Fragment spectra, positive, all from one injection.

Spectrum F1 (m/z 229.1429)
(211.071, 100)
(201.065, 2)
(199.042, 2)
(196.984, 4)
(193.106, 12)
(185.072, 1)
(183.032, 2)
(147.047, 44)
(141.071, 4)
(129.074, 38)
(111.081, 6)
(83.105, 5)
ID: Ion formula probably C12H21O4+. This scan alone may not settle the call. Much of the strong signal is not assigned to this ion. Observed at 19.2 min.

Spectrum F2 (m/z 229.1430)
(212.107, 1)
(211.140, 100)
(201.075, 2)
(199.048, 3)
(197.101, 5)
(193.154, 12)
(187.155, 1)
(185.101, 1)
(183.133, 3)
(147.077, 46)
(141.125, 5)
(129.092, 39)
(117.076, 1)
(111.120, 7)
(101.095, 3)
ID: Ion formula probably C12H21O4+. This scan alone may not settle the call. Much of the strong signal is not assigned to this ion. Observed at 19.2 min.

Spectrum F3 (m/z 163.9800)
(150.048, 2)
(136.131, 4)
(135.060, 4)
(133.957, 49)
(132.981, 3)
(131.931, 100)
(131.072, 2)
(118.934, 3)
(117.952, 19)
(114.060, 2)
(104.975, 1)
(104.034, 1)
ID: Likely inorganic or metal-containing ion. This scan alone may not settle the call. Estimated probability 0.78. Observed at 19.2 min.

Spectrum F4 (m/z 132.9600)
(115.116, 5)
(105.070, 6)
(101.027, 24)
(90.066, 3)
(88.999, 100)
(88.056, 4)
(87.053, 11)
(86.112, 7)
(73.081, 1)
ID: Likely inorganic or metal-containing ion. This scan alone may not settle the call. Estimated probability 0.78. Observed at 19.2 min.

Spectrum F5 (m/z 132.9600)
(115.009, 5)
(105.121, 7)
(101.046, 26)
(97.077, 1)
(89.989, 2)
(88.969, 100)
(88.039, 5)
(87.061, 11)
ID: Likely inorganic or metal-containing ion. This scan alone may not settle the call. Estimated probability 0.78. Observed at 19.2 min.

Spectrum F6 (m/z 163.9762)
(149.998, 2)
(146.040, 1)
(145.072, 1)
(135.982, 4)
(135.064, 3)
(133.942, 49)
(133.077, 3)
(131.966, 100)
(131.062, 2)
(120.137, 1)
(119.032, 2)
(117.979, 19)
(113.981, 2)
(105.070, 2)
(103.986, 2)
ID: Reads as iron adduct ion (FeC3H8O4+). Estimated probability 0.91. Observed at 19.2 min.

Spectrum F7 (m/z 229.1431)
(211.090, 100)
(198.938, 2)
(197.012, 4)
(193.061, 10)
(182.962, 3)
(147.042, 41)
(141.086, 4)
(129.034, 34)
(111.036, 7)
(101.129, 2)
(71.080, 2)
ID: Ion formula probably C12H21O4+. This scan alone may not settle the call. Much of the strong signal is not assigned to this ion. Observed at 19.2 min.

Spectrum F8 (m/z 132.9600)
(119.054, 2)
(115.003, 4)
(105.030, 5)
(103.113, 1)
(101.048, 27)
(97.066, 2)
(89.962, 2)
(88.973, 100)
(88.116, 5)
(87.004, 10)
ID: Likely inorganic or metal-containing ion. This scan alone may not settle the call. Estimated probability 0.78. Observed at 19.2 min.

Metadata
Organism: Homo sapiens
Acquired on: LTQ Orbitrap Velos (Thermo Scientific)
Material: maternal plasma
Study: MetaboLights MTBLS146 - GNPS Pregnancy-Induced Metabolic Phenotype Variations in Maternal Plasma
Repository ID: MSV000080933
